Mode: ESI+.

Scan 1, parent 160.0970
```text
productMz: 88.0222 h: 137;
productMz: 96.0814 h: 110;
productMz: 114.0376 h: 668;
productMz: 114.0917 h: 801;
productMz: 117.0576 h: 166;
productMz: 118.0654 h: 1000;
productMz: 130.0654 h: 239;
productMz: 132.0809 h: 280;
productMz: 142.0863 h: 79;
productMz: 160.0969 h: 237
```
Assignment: Ion formula C7H14NO3+; adduct and structure open. A better scan would help confirm this. Some main peaks are unassigned, so the spectrum may be mixed. Observed at 332 s.

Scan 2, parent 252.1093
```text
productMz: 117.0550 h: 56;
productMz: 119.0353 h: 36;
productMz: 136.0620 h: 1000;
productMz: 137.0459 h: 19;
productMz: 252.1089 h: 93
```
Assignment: Tentatively Deoxyadenosine, Nc1ncnc2c1ncn2C1CC(O)C(CO)O1 (C10H13N5O3, [M+H]+). Observed at 334 s.
Ranked candidates for C10H13N5O3 [M+H]+: Deoxyadenosine, Nc1ncnc2c1ncn2C1CC(O)C(CO)O1 (56%); 5'-deoxyadenosine, CC1OC(n2cnc3c(N)ncnc32)C(O)C1O (5%); none of these (39%)
Annotated peaks: 117.0550 C5H9O3+ (loss of C5H5N5); 136.0620 C5H6N5+ (loss of C5H8O3); 252.1089 C10H14N5O3+ (precursor)

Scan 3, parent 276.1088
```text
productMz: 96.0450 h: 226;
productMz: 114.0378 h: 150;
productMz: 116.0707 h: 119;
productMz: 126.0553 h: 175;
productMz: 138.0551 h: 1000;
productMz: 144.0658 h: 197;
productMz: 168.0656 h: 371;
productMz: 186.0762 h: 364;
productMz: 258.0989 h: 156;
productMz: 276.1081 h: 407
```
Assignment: [M+H-H2O]+ of C11H19NO8; probably N-Acetylmuramic Acid, CC(=O)NC1C(O)OC(CO)C(O)C1OC(C)C(=O)O or a near isomer. Observed at 334 s.
Ranked candidates: N-Acetylmuramic Acid, CC(=O)NC1C(O)OC(CO)C(O)C1OC(C)C(=O)O as [M+H-H2O]+ (37%); CC(O)=NC1C2OCC(O2)C(O)C1OC(C)C(=O)O as [M+H]+ (13%); none of these (50%)
Annotated peaks: 96.0450 C5H6NO+ (loss of C6H12O6); 116.0707 C5H10NO2+ (loss of C6H8O5); 126.0553 C6H8NO2+ (loss of C5H10O5); 138.0551 C7H8NO2+ (loss of C4H10O5); 144.0658 C6H10NO3+ (loss of C5H8O4); 168.0656 C8H10NO3+ (loss of C3H8O4); 186.0762 C8H12NO4+ (loss of C3H6O3); 258.0989 C11H16NO6+ (loss of H2O); 276.1081 C11H18NO7+ (precursor)

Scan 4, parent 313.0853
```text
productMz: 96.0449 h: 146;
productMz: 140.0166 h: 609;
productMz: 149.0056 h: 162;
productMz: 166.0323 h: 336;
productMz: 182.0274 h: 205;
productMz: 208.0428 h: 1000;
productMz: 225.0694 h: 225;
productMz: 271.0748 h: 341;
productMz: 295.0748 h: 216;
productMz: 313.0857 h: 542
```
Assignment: [M+H]+ of C13H16N2O5S, probably Acetaminophen mercapturate, CC(=O)Nc1ccc(O)c(SCC(NC(C)=O)C(=O)O)c1. Observed at 340 s.
Ranked candidates for C13H16N2O5S [M+H]+: Acetaminophen mercapturate, CC(=O)Nc1ccc(O)c(SCC(NC(C)=O)C(=O)O)c1 (74%); none of these (26%)
Annotated peaks: 96.0449 C5H6NO+; 140.0166 C6H6NOS+ (loss of C7H11NO4); 149.0056 C8H5OS+ (loss of C5H12N2O4); 166.0323 C8H8NOS+ (loss of C5H9NO4); 182.0274 C8H8NO2S+ (loss of C5H9NO3); 208.0428 C10H10NO2S+ (loss of C3H7NO3); 225.0694 C10H13N2O2S+ (loss of C3H4O3); 271.0748 C11H15N2O4S+ (loss of C2H2O); 295.0748 C13H15N2O4S+ (loss of H2O); 313.0857 C13H17N2O5S+ (precursor)

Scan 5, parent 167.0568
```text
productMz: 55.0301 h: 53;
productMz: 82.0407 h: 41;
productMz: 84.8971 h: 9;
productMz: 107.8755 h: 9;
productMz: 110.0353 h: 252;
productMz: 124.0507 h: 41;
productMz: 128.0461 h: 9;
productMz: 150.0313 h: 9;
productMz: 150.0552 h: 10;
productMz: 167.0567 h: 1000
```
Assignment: Tentatively 1-Methylxanthine, Cn1c(=O)[nH]c2nc[nH]c2c1=O (C6H6N4O2, [M+H]+). Observed at 351 s.
Ranked candidates for C6H6N4O2 [M+H]+: 1-Methylxanthine, Cn1c(=O)[nH]c2nc[nH]c2c1=O (66%); none of these (34%)
Annotated peaks: 55.0301 C2H3N2+ (loss of C4H4N2O2); 82.0407 C3H4N3+ (loss of C3H3NO2); 110.0353 C4H4N3O+ (loss of C2H3NO); 124.0507 C5H6N3O+ (loss of HNCO); 167.0567 C6H7N4O2+ (precursor)

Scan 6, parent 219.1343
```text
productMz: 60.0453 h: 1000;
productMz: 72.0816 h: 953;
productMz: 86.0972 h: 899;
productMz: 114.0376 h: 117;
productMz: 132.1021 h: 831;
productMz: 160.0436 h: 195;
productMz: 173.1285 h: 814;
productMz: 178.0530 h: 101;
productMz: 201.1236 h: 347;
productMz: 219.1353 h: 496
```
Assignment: Likely formula C9H18N2O4 ([M+H]+, ion C9H19N2O4+). Observed at 354 s.
Ranked candidates for C9H18N2O4 [M+H]+: Serylleucine, CC(C)CC(NC(=O)C(N)CO)C(=O)O (30%); Ser-Ile, CCC(C)C(NC(=O)C(N)CO)C(=O)O (13%); none of these (57%)
Annotated peaks: 60.0453 C2H6NO+ (loss of C7H13NO3); 72.0816 C4H10N+ (loss of C5H9NO4); 86.0972 C5H12N+ (loss of C4H7NO4); 132.1021 C6H14NO2+ (loss of C3H5NO2); 173.1285 C8H17N2O2+ (loss of CH2O2); 201.1236 C9H17N2O3+ (loss of H2O); 219.1353 C9H19N2O4+ (precursor)

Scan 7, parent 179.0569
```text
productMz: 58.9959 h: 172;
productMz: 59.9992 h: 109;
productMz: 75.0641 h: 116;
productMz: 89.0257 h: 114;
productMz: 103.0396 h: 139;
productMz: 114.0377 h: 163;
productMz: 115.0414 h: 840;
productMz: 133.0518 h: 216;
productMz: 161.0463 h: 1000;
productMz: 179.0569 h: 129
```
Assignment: Neutral losses: H2O to 161.0463, CH2O2 to 133.0518, CH2O2 + H2O to 115.0414. Small ions: 103.0396 C4H7O3+. No formula scored well. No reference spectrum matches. Observed at 354 s.

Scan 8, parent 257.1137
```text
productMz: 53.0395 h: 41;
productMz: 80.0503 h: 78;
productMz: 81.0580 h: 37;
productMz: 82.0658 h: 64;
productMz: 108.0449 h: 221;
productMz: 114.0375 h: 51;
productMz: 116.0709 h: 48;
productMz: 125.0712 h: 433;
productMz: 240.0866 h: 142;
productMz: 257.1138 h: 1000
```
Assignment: Tentatively 1-(beta-Ribofuranosyl)-1,4-dihydronicotinamide, NC(=O)C1=CN(C2OC(CO)C(O)C2O)C=CC1 (C11H16N2O5, [M+H]+). Observed at 355 s.
Ranked candidates for C11H16N2O5 [M+H]+: 1-(beta-Ribofuranosyl)-1,4-dihydronicotinamide, NC(=O)C1=CN(C2OC(CO)C(O)C2O)C=CC1 (50%); none of these (50%)
Annotated peaks: 53.0395 C4H5+; 80.0503 C5H6N+ (loss of C6H11NO5); 82.0658 C5H8N+ (loss of C6H9NO5); 108.0449 C6H6NO+ (loss of C5H11NO4); 116.0709 C5H10NO2+ (loss of C6H7NO3); 125.0712 C6H9N2O+ (loss of C5H8O4); 240.0866 C11H14NO5+ (loss of NH3); 257.1138 C11H17N2O5+ (precursor)

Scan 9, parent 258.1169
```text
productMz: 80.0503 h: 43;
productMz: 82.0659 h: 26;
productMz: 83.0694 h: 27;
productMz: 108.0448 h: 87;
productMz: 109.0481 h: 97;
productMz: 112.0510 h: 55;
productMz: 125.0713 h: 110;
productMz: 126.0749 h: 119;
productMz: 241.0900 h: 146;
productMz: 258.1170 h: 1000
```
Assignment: Tentative composition C11H17N2O5+. The selected precursor is its M+1 isotope peak. Observed at 367 s.

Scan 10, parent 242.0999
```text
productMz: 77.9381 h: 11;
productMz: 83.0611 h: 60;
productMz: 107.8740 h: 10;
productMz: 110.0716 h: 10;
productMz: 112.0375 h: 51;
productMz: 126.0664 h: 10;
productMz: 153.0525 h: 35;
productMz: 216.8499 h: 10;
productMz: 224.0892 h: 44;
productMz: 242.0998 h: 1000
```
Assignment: [M+Na]+ of C9H17NO5, probably pantothenic acid, CC(C)(CO)C(O)C(=O)NCCC(=O)O. Observed at 370 s.
Ranked candidates for C9H17NO5 [M+Na]+: pantothenic acid, CC(C)(CO)C(O)C(=O)NCCC(=O)O (83%); none of these (17%)
Annotated peaks: 112.0375 C3H7NNaO2+ (loss of C6H10O3); 153.0525 C6H10NaO3+ (loss of C3H7NO2); 224.0892 C9H15NNaO4+ (loss of H2O); 242.0998 C9H17NNaO5+ (precursor)

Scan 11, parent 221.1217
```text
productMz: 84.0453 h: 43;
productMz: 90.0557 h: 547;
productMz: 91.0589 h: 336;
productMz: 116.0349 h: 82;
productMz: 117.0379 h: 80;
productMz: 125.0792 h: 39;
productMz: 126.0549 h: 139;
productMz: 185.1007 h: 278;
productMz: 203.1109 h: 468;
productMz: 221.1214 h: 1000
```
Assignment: Ion formula C9H18NO5+; adduct and structure open. The selected precursor is its M+1 isotope peak. Observed at 373 s.

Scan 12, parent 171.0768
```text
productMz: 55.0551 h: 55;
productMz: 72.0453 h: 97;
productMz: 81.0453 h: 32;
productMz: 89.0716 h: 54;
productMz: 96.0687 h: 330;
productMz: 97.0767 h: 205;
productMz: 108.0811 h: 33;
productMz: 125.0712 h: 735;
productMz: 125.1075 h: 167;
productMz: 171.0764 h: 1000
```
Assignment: Tentatively 1-methyl-5-imidazolelactic acid, Cn1cncc1CC(O)C(=O)O (C7H10N2O3, [M+H]+). Class: Azoles. Observed at 374 s.
Ranked candidates for C7H10N2O3 [M+H]+: 1-methyl-5-imidazolelactic acid, Cn1cncc1CC(O)C(=O)O (54%); 2-hydroxy-3-(1-methylimidazol-4-yl)propanoic acid, Cn1cnc(CC(O)C(=O)O)c1 (7%); none of these (39%)
Annotated peaks: 55.0551 C4H7+ (loss of C3H4N2O3); 72.0453 C3H6NO+ (loss of C4H5NO2); 81.0453 C4H5N2+ (loss of C3H6O3); 89.0716 C3H9N2O+ (loss of C4H2O2); 97.0767 C5H9N2+ (loss of C2H2O3); 125.0712 C6H9N2O+ (loss of CH2O2); 171.0764 C7H11N2O3+ (precursor)

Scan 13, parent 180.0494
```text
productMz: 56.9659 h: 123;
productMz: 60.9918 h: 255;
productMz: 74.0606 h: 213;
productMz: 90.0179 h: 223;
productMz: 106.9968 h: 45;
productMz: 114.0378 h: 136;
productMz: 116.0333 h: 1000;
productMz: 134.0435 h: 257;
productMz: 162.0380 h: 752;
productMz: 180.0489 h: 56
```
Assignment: Neutral losses: H2O to 162.0380, CH2O2 to 134.0435, CH2O2 + H2O to 116.0333. Small ions: 74.0606 C3H8NO+. No formula scored well. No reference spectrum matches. Observed at 374 s.

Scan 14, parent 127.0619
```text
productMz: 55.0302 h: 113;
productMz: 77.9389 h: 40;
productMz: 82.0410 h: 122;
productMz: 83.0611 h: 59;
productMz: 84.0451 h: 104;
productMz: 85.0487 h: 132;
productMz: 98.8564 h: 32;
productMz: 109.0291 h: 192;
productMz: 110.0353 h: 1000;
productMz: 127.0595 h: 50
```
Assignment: Neutral losses: NH3 to 110.0353, CH3NO to 82.0410. Tentative formulas, best first: C4H7N4O+ (score 0.90, explains 43%). Top candidate: [M+H]+ of C4H6N4O. Assuming C4H7N4O+: fragment formulas: 110.0353 C4H4N3O+, 82.0410 C3H4N3+. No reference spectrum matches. Observed at 377 s.

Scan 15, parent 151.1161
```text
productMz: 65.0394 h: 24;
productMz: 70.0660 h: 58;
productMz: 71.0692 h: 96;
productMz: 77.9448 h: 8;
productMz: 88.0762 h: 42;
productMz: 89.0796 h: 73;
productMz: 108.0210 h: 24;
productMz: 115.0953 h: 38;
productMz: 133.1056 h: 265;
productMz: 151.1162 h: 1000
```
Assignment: Neutral losses: H2O to 133.1056, 2 H2O to 115.0953. No formula scored well. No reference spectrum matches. Observed at 380 s.

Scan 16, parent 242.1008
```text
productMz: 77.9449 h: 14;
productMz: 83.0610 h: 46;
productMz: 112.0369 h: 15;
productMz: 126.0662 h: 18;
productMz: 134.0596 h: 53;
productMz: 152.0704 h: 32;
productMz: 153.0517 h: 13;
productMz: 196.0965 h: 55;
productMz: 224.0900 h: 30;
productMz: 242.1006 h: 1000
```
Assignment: Tentative composition C9H17NNaO5+. A better scan would help confirm this. Observed at 392 s.
Annotated peaks: 112.0369 C3H7NNaO2+ (loss of C6H10O3); 134.0596 C8H8NO+ (loss of CH9NaO4); 152.0704 C8H10NO2+ (loss of CH7NaO3); 153.0517 C6H10NaO3+ (loss of C3H7NO2); 224.0900 C9H15NNaO4+ (loss of H2O); 242.1006 C9H17NNaO5+ (precursor)

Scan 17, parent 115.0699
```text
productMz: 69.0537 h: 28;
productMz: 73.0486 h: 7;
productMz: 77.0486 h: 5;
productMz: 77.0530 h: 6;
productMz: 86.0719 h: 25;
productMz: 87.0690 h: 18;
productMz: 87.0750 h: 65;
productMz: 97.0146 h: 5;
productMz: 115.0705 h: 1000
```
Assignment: Ion formula C4H8N3O+; adduct and structure open. The selected precursor is its M+1 isotope peak. Observed at 396 s.

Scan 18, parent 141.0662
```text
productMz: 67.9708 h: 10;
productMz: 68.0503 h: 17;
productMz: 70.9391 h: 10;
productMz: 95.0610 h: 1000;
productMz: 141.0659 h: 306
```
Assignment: Tentatively Methylimidazoleacetic acid, Cn1cnc(CC(=O)O)c1 (C6H8N2O2, [M+H]+). Observed at 397 s.
Ranked candidates for C6H8N2O2 [M+H]+: Methylimidazoleacetic acid, Cn1cnc(CC(=O)O)c1 (58%); (1-methylimidazol-4-yl)methyl formate, Cn1cnc(COC=O)c1 (4%); none of these (38%)
Annotated peaks: 95.0610 C5H7N2+ (loss of CH2O2); 141.0659 C6H9N2O2+ (precursor)

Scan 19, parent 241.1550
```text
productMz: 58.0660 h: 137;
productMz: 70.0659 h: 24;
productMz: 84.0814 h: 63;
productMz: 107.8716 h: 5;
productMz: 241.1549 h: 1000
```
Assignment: Tentative composition C12H21N2O3+. Observed at 407 s.
Annotated peaks: 58.0660 C3H8N+ (loss of C9H13NO3); 70.0659 C4H8N+ (loss of C8H13NO3); 84.0814 C5H10N+ (loss of C7H11NO3); 241.1549 C12H21N2O3+ (precursor)

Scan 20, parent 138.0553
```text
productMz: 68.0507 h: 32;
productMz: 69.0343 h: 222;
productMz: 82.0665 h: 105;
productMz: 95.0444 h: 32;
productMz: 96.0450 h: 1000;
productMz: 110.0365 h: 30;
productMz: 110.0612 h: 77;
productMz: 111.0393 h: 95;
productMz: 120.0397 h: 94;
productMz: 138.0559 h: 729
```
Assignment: Neutral losses: C2H2O to 96.0450. Small ions: 110.0612 C6H8NO+, 96.0450 C5H6NO+, 69.0343 C4H5O+. No formula scored well. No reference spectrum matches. Observed at 408 s.

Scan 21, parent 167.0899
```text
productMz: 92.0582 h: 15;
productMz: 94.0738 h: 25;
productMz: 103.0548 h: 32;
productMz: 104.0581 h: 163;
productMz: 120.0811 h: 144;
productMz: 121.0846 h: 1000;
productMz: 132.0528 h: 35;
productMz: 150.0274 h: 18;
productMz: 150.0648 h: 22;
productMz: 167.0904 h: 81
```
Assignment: Ion formula C9H12NO2+; adduct and structure open. The selected precursor is its M+1 isotope peak. Observed at 408 s.

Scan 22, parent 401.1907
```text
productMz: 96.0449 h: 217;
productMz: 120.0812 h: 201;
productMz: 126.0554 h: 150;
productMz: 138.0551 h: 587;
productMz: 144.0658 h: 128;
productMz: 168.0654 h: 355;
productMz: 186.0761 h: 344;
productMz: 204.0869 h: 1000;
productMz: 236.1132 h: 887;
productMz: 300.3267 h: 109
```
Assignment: Small ions: 144.0658 C6H10NO3+, 120.0812 C8H10N+, 96.0449 C5H6NO+. Possible markers: 120.0812 (phenylalanine immonium). Tentative formulas, best first: C18H29N2O8+ (score 0.11, explains 93%). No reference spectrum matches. Observed at 417 s.

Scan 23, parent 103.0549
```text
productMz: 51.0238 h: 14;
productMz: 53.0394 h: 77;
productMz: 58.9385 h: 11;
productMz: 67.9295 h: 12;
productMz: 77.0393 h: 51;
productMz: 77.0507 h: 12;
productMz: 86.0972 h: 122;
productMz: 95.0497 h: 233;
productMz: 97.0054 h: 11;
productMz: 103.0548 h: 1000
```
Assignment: Small ions: 77.0393 C6H5+, 51.0238 C4H3+. No formula scored well. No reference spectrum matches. Observed at 417 s.

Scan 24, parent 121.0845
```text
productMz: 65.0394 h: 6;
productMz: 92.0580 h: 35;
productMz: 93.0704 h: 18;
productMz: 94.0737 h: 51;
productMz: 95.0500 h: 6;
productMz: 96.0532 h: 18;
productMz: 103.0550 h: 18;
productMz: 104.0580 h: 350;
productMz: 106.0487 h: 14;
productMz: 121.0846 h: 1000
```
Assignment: Tentative composition C8H10N+. The selected precursor is its M+1 isotope peak. Observed at 419 s.

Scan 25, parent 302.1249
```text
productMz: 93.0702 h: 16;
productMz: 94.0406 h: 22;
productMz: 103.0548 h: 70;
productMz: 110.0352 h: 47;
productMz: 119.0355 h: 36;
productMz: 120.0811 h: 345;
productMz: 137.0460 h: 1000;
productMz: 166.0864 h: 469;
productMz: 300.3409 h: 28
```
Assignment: Small ions: 120.0811 C8H10N+, 103.0548 C8H7+. Possible markers: 120.0811 (phenylalanine immonium). Tentative formulas, best first: C14H24NO2S2+ (score 0.27, explains 83%). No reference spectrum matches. Observed at 427 s.

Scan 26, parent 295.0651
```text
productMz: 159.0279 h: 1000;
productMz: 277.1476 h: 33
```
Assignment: Tentative composition C10H8N8NaO2+. This ion alone may not settle the call. The spectrum may be mixed. Observed at 429 s.
Annotated peaks: 159.0279 C5H4N4NaO+ (loss of C5H4N4O)

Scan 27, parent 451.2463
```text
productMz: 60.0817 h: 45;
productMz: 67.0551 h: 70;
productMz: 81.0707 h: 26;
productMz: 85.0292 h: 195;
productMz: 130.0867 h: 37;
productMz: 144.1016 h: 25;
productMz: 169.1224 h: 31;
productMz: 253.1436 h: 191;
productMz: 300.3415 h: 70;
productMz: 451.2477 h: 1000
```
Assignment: Small ions: 130.0867 C6H12NO2+, 85.0292 C4H5O2+, 81.0707 C6H9+, 67.0551 C5H7+, 60.0817 C3H10N+. Possible markers: 85.0292 (the acylcarnitine marker). No formula scored well. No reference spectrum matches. Observed at 432 s.

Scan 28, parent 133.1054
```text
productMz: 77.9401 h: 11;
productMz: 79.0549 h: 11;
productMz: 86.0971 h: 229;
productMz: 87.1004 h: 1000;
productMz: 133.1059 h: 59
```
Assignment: Ion formula C6H14NO2+; adduct and structure open. The selected precursor is its M+1 isotope peak. Observed at 444 s.

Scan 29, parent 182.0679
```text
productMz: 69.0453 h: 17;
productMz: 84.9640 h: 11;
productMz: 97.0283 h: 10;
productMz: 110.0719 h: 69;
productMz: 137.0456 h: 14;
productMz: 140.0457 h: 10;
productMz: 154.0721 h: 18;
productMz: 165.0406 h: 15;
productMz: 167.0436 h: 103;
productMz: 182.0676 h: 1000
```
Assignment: Tentative composition C6H8N5O2+. Observed at 445 s.
Ranked candidates for C6H7N5O2 [M+H]+: 2-imino-7-methyl-3H-purine-6,8-diol, Cn1c(=O)[nH]c2[nH]c(N)nc(=O)c21 (29%); Cn1c(=O)[nH]c2c(N)[nH]c(=O)nc21 (13%); 6-amino-3-methyl-7,9-dihydropurine-2,8-dione, Cn1c(=O)nc(N)c2[nH]c(=O)[nH]c21 (7%); none of these (51%)
Annotated peaks: 69.0453 C3H5N2+ (loss of C3H3N3O2); 110.0719 C5H8N3+ (loss of CN2O2); 137.0456 C5H5N4O+ (loss of CH3NO); 140.0457 C5H6N3O2+ (loss of CH2N2); 154.0721 C5H8N5O+ (loss of CO); 165.0406 C6H5N4O2+ (loss of NH3); 167.0436 C5H5N5O2+•; 182.0676 C6H8N5O2+ (precursor)

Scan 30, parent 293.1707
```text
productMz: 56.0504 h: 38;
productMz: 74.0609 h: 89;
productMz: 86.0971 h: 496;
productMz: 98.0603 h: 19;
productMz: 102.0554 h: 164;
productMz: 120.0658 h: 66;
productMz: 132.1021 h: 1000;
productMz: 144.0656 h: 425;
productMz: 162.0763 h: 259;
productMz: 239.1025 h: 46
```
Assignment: Tentative composition C12H25N2O6+. This ion alone may not settle the call. Observed at 459 s.
Annotated peaks: 74.0609 C3H8NO+; 86.0971 C5H12N+; 102.0554 C4H8NO2+ (loss of C8H17NO4); 120.0658 C4H10NO3+ (loss of C8H15NO3); 132.1021 C6H14NO2+ (loss of C6H11NO4); 144.0656 C6H10NO3+ (loss of C6H15NO3); 162.0763 C6H12NO4+ (loss of C6H13NO2)

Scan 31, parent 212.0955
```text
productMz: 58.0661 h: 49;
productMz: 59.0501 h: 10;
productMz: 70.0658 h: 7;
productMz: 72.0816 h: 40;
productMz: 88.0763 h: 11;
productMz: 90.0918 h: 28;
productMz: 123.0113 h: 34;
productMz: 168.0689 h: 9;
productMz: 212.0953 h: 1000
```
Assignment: Ion formula C7H18NO4S+; adduct and structure open. Observed at 460 s.
Ranked candidates for C7H17NO4S [M+H]+: C[N+](C)(CCO)CCCS(=O)(=O)[O-] (30%); none of these (70%)
Annotated peaks: 58.0661 C3H8N+ (loss of C4H10O4S); 59.0501 C3H7O+ (loss of C4H11NO3S); 70.0658 C4H8N+ (loss of C3H10O4S); 72.0816 C4H10N+ (loss of C3H8O4S); 88.0763 C4H10NO+ (loss of C3H8O3S); 90.0918 C4H12NO+ (loss of C3H6O3S); 123.0113 C3H7O3S+ (loss of C4H11NO); 168.0689 C5H14NO3S+ (loss of C2H4O); 212.0953 C7H18NO4S+ (precursor)

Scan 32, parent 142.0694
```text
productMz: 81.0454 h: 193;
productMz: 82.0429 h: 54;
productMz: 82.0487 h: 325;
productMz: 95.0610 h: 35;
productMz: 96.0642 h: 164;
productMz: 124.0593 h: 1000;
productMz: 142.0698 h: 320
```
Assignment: Ion formula C6H9N2O2+; adduct and structure open. The selected precursor is its M+1 isotope peak. Observed at 465 s.

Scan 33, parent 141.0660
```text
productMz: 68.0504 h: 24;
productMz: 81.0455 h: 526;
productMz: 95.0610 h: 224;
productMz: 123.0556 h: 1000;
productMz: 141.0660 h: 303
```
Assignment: Tentatively imidazole propionate, O=C(O)CCc1c[nH]cn1 (C6H8N2O2, [M+H]+). Observed at 473 s.
Ranked candidates for C6H8N2O2 [M+H]+: imidazole propionate, O=C(O)CCc1c[nH]cn1 (53%); 2-(1,2-dihydropyrazin-2-yl)acetic acid, O=C(O)CC1C=NC=CN1 (5%); none of these (42%)
Annotated peaks: 81.0455 C4H5N2+ (loss of C2H4O2); 95.0610 C5H7N2+ (loss of CH2O2); 123.0556 C6H7N2O+ (loss of H2O); 141.0660 C6H9N2O2+ (precursor)

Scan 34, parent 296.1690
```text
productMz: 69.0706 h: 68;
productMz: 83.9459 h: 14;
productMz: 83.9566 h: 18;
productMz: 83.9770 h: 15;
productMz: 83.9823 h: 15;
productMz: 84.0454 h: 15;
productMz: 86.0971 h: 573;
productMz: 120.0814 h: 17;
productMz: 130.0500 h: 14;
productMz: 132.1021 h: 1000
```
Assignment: Small ions: 86.0971 C5H12N+, 69.0706 C5H9+. Possible markers: 86.0971 (leucine or isoleucine immonium). Tentative formulas, best first: C12H26NO7+ (score 0.26, explains 72%); C16H26NO2S+ (score 0.18, explains 68%). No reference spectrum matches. Observed at 477 s.

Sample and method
Organism: Homo sapiens
Instrument: Thermo Q Exactive HF hybrid Orbitrap
Preparation in this study: Stool polar metabolite extraction at 10 mg/mL; HILIC (SeQuant ZIC-pHILIC) LC-MS/MS on Thermo Q Exactive HF with data-dependent acquisition.
Sample: material: feces; clinical group: peanut allergic; time: infancy; chromatography: HILIC; SeQuant ZIC-pHILIC (150 x 2.1 mm,5um); allergic infant: Allergic infant
Dataset: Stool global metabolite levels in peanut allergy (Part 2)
